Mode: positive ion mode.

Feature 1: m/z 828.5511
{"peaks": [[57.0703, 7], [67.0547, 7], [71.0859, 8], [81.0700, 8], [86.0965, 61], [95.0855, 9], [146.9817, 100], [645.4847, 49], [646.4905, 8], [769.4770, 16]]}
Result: C46H80NNaO8P+; most likely C46H80NO8P as [M+Na]+. No structure assigned. Likely class: Glycerophospholipids. Confidence 0.82. It comes off at 650 s.
Peaks:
  m/z 769.4770 C43H71NaO8P+
  m/z 146.9817 C2H5NaO4P+
  m/z 95.0855 C7H11+
  m/z 86.0965 C5H12N+
  m/z 81.0700 C6H9+
  m/z 71.0859 C5H11+
  m/z 67.0547 C5H7+
  m/z 57.0703 C4H9+

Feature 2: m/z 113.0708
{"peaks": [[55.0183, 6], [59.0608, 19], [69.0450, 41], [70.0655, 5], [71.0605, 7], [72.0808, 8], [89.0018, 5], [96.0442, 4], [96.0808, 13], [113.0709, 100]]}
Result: C5H9N2O+; most likely C5H8N2O as [M+H]+. No structure assigned. Confidence 0.87. It comes off at 651 s.
Peaks:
  m/z 113.0709 C5H9N2O+ (precursor)
  m/z 96.0442 C5H6NO+
  m/z 71.0605 C3H7N2+
  m/z 70.0655 C4H8N+
  m/z 69.0450 C3H5N2+
  m/z 59.0608 C2H7N2+
  m/z 55.0183 C3H3O+

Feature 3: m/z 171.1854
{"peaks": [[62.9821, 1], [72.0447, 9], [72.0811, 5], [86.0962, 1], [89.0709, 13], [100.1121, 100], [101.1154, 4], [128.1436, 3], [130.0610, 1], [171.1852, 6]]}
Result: C10H23N2+; most likely C10H22N2 as [M+H]+. No structure assigned. Confidence 0.90. It comes off at 654 s.
Peaks:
  m/z 171.1852 C10H23N2+ (precursor)
  m/z 100.1121 C6H14N+
  m/z 72.0811 C4H10N+

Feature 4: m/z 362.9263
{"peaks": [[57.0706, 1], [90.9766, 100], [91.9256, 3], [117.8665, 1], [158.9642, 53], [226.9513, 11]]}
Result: Reads as salt cluster ion (C5H5O10Na6+). Confidence 0.94. It comes off at 654 s.

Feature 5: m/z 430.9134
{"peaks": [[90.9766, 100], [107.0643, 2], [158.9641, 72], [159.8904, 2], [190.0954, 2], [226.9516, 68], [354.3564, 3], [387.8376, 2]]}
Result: Reads as salt cluster ion (C6H6O12Na7+). Confidence 0.84. It comes off at 656 s.

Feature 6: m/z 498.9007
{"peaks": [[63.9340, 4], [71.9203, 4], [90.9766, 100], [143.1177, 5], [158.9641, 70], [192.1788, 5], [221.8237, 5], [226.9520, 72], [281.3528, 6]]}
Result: Reads as salt cluster ion (C7H3O10F6Na6+). Confidence 0.96. It comes off at 657 s.

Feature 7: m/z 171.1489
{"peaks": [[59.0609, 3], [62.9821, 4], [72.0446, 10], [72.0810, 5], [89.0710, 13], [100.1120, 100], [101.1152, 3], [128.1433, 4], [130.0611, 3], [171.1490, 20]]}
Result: C9H19N2O+; most likely C9H18N2O as [M+H]+. No structure assigned. Confidence 0.90. It comes off at 662 s.
Peaks:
  m/z 171.1490 C9H19N2O+ (precursor)
  m/z 100.1120 C6H14N+
  m/z 89.0710 C3H9N2O+
  m/z 72.0810 C4H10N+
  m/z 72.0446 C3H6NO+

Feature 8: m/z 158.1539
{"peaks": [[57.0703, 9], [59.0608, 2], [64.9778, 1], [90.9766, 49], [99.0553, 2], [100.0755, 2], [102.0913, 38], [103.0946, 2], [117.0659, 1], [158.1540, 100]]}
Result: C9H20NO+; most likely C9H19NO as [M+H]+. No structure assigned. It comes off at 663 s.

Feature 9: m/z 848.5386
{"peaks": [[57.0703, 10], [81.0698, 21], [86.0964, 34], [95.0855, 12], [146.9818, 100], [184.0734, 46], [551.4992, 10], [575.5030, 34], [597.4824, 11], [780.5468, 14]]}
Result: Formula: undetermined. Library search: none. It comes off at 665 s.

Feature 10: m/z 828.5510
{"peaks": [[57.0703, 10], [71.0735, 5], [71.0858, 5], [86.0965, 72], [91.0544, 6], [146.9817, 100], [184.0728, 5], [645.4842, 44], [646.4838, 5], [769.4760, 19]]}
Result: C46H80NNaO8P+; most likely C46H80NO8P as [M+Na]+. No structure assigned. Likely class: Glycerophospholipids. Confidence 0.82. It comes off at 665 s.
Peaks:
  m/z 769.4760 C43H71NaO8P+
  m/z 146.9817 C2H5NaO4P+
  m/z 91.0544 C7H7+
  m/z 86.0965 C5H12N+
  m/z 71.0858 C5H11+
  m/z 57.0703 C4H9+

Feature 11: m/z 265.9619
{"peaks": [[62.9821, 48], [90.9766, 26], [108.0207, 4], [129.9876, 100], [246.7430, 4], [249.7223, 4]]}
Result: Likely inorganic or metal-containing ion. Confidence 0.80. It comes off at 667 s.

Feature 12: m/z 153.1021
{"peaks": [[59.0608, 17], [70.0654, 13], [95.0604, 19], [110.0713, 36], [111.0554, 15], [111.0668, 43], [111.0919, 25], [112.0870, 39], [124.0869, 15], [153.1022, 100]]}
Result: Best ion formula, uncertain: C8H13N2O+. It comes off at 668 s.

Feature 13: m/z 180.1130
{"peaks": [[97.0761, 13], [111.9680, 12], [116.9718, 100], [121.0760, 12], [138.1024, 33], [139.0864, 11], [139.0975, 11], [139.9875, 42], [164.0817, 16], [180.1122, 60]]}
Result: C9H14N3O+; most likely C9H13N3O as [M+H]+. No structure assigned. It comes off at 669 s.

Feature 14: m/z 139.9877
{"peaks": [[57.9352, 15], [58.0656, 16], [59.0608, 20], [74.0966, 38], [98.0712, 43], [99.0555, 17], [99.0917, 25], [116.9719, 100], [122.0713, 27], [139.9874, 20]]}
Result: Reads as nickel adduct ion (NiC4H6N2+). Confidence 0.60. It comes off at 671 s.

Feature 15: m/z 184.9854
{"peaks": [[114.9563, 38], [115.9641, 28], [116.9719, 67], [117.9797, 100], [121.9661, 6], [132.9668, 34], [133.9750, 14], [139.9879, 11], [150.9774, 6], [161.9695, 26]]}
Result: Likely inorganic or metal-containing ion. Confidence 0.80. It comes off at 673 s.

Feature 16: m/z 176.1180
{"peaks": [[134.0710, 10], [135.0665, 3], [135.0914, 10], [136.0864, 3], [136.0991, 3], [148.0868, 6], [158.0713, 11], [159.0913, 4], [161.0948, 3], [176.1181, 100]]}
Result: Ion formula C10H14N3+; adduct and structure open. Confidence 0.99. It comes off at 674 s.
Peaks:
  m/z 176.1181 C10H14N3+ (precursor)
  m/z 161.0948 C9H11N3+•
  m/z 159.0913 C10H11N2+
  m/z 148.0868 C8H10N3+
  m/z 136.0991 C8H12N2+•
  m/z 136.0864 C7H10N3+
  m/z 135.0914 C8H11N2+
  m/z 134.0710 C7H8N3+

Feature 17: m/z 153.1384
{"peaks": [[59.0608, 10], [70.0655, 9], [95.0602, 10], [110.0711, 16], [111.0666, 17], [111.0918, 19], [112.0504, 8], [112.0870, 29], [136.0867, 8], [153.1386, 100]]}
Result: Ion formula C9H17N2+; adduct and structure open. A better scan would help confirm this. It comes off at 675 s.

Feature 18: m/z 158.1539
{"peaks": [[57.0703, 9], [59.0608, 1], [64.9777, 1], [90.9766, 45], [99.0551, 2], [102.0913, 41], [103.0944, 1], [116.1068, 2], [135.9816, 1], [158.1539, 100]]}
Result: C9H20NO+; most likely C9H19NO as [M+H]+. No structure assigned. Confidence 0.99. It comes off at 679 s.
Peaks:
  m/z 158.1539 C9H20NO+ (precursor)
  m/z 116.1068 C6H14NO+
  m/z 102.0913 C5H12NO+
  m/z 57.0703 C4H9+

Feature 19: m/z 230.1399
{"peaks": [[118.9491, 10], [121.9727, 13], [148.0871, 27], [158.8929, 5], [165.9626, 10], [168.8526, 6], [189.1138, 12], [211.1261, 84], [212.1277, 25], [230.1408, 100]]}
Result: Best ion formula, uncertain: C12H16N5+. This ion alone may not settle the call. It comes off at 679 s.

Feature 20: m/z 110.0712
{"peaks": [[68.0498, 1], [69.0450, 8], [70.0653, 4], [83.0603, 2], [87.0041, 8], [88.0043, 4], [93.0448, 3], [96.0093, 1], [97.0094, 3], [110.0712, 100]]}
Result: Ion formula C5H8N3+; adduct and structure open. Confidence 1.00. It comes off at 680 s.
Peaks:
  m/z 110.0712 C5H8N3+ (precursor)
  m/z 93.0448 C5H5N2+
  m/z 83.0603 C4H7N2+
  m/z 70.0653 C4H8N+
  m/z 69.0450 C3H5N2+
  m/z 68.0498 C4H6N+

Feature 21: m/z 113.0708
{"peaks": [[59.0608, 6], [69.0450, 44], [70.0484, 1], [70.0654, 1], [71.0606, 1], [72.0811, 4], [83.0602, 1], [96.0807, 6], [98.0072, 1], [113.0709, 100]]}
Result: Tentatively OCCn1ccnc1 or a related isomer (C5H8N2O, [M+H]+). Likely class: Azoles. Confidence 0.51. It comes off at 682 s.
Chance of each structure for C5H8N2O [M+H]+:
  OCCn1ccnc1: 34%
  other: 66%
Peaks:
  m/z 113.0709 C5H9N2O+ (precursor)
  m/z 69.0450 C3H5N2+
  m/z 59.0608 C2H7N2+

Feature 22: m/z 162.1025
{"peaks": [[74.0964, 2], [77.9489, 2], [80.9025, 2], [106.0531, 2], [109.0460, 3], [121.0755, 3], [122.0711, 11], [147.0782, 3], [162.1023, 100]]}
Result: C9H12N3+; most likely C9H11N3 as [M+H]+. No structure assigned. Confidence 0.88. It comes off at 683 s.
Chance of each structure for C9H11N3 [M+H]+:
  6-prop-1-en-2-yl-5,7-dihydropyrrolo[3,4-b]pyrazine, C=C(C)N1Cc2nccnc2C1: 27%
  2,2-dimethylbenzimidazol-4-amine, CC1(C)N=c2cccc(N)c2=N1: 9%
  N,6-dimethyl-N-prop-2-ynylpyrimidin-4-amine, C#CCN(C)c1cc(C)ncn1: 9%
  other: 55%
Peaks:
  m/z 162.1023 C9H12N3+ (precursor)
  m/z 147.0782 C8H9N3+•
  m/z 122.0711 C6H8N3+
  m/z 121.0755 C7H9N2+
  m/z 106.0531 C6H6N2+•

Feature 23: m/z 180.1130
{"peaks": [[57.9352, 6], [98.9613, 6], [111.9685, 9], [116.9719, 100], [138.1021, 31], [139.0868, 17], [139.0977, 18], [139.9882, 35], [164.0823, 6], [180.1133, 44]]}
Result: Best ion formula, uncertain: C9H14N3O+. A better scan would help confirm this. It comes off at 684 s.

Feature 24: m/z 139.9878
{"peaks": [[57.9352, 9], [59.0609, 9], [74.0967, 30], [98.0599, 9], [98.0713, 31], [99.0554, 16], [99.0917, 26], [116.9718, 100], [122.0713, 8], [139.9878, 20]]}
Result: Reads as nickel adduct ion (NiC4H6N2+). Confidence 0.60. It comes off at 686 s.

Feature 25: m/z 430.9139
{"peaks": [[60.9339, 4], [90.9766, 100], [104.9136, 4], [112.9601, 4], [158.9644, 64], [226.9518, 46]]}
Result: Reads as salt cluster ion (C6H6O12Na7+). Confidence 0.84. It comes off at 686 s.

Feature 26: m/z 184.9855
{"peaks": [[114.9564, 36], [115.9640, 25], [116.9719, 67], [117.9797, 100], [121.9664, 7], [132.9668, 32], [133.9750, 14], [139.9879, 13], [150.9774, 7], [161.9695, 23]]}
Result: Likely inorganic or metal-containing ion. Confidence 0.80. It comes off at 688 s.

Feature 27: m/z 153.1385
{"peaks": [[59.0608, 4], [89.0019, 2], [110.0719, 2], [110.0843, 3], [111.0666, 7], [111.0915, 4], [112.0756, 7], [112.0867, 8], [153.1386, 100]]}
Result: Best ion formula, uncertain: C9H17N2+. This ion alone may not settle the call. It comes off at 690 s.

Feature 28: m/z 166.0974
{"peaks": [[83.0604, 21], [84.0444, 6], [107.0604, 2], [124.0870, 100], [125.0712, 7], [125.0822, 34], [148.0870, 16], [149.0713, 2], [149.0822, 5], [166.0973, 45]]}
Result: C8H12N3O+; most likely C8H11N3O as [M+H]+. No structure assigned. Confidence 0.89. It comes off at 693 s.
Chance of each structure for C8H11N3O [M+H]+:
  N-(2,5-dimethylpyrimidin-4-yl)acetamide, CC(=O)Nc1nc(C)ncc1C (in silico): 9%
  CC(=O)Nc1cnc(C)nc1C (in silico): 4%
  CC(=O)Nc1nc(C)cnc1C (in silico): 4%
  other: 83%
Peaks:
  m/z 166.0973 C8H12N3O+ (precursor)
  m/z 148.0870 C8H10N3+
  m/z 125.0712 C6H9N2O+
  m/z 124.0870 C6H10N3+
  m/z 84.0444 C4H6NO+
  m/z 83.0604 C4H7N2+

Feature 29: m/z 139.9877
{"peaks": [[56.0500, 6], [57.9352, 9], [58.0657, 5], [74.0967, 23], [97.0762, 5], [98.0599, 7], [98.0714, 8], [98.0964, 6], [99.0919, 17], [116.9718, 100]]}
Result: Reads as nickel adduct ion (NiC4H6N2+). Confidence 0.60. It comes off at 701 s.

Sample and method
Mass spectrometer: Q Exactive
Method: Kinetex 1.3 um C18
Run type: blank
Study: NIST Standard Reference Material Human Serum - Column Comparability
